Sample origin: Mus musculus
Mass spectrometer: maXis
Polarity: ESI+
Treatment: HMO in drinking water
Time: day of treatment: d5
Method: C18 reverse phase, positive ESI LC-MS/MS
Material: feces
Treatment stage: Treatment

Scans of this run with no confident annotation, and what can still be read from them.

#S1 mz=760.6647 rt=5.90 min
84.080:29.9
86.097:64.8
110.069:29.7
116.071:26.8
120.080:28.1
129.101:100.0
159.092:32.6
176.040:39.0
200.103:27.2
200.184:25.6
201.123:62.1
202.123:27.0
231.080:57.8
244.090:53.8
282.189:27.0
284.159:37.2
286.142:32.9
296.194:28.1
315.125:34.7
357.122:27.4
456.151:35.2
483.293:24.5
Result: By mass alone: 120.080 C8H10N+, 116.071 C5H10NO2+, 86.097 C5H12N+, 84.080 C5H10N+. Often a marker: 120.080 (phenylalanine immonium), 86.097 (leucine or isoleucine immonium), 84.080 (lysine or pipecolate immonium); isomers are possible.

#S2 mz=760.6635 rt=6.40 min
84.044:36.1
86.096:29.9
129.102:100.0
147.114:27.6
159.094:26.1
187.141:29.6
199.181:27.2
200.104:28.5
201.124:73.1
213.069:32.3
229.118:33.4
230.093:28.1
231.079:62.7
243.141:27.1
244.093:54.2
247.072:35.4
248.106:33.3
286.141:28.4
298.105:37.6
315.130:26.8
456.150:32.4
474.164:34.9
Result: By mass alone: 86.096 C5H12N+, 84.044 C4H6NO+. Often a marker: 86.096 (leucine or isoleucine immonium), 84.044 (glutamate or glutamine fragment); isomers are possible.

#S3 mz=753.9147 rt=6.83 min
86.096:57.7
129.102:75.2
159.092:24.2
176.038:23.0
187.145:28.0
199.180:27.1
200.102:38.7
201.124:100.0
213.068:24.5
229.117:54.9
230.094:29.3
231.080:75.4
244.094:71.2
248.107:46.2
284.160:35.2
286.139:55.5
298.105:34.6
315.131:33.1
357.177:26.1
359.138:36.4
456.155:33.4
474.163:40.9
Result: By mass alone: 86.096 C5H12N+. Often a marker: 86.096 (leucine or isoleucine immonium); isomers are possible.

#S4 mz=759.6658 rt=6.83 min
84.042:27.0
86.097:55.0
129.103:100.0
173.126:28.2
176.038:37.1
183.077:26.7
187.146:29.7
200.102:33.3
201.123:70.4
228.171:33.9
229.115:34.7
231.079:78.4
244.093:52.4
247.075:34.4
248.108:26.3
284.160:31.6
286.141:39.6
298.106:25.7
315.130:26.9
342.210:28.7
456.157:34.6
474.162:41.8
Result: By mass alone: 129.103 C6H13N2O+, 86.097 C5H12N+. Often a marker: 86.097 (leucine or isoleucine immonium); isomers are possible.

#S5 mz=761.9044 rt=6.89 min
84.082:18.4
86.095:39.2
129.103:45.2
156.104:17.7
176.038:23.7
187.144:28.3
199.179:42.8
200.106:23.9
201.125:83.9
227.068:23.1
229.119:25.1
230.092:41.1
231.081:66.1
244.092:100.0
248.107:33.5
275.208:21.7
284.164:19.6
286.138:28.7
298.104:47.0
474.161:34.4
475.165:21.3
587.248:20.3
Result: By mass alone: 129.103 C6H13N2O+, 86.095 C5H12N+. Often a marker: 86.095 (leucine or isoleucine immonium); isomers are possible.

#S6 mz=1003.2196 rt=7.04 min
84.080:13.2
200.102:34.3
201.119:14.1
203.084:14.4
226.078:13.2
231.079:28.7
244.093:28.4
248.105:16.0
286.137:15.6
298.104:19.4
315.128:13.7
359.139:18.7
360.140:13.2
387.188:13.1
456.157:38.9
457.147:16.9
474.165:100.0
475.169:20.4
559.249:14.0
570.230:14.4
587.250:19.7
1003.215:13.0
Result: By mass alone: 84.080 C5H10N+.

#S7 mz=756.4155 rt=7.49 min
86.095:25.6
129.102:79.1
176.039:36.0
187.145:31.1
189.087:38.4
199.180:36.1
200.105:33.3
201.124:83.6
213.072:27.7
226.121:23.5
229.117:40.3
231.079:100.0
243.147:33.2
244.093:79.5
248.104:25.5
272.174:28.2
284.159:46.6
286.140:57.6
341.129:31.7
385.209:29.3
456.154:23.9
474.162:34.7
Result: By mass alone: 86.095 C5H12N+. Often a marker: 86.095 (leucine or isoleucine immonium); isomers are possible.

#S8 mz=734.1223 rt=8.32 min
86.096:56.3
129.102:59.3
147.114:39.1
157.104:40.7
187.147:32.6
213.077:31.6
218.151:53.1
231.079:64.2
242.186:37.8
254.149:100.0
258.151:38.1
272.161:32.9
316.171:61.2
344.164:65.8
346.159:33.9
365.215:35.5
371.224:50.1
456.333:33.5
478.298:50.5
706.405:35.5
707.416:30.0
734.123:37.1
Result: By mass alone: 86.096 C5H12N+. Often a marker: 86.096 (leucine or isoleucine immonium); isomers are possible.

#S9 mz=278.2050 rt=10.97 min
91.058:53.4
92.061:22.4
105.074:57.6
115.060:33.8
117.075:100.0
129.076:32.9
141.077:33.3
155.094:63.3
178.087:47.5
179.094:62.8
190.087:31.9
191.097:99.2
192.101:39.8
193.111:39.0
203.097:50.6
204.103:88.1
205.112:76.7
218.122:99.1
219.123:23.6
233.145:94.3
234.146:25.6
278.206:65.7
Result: No annotation.
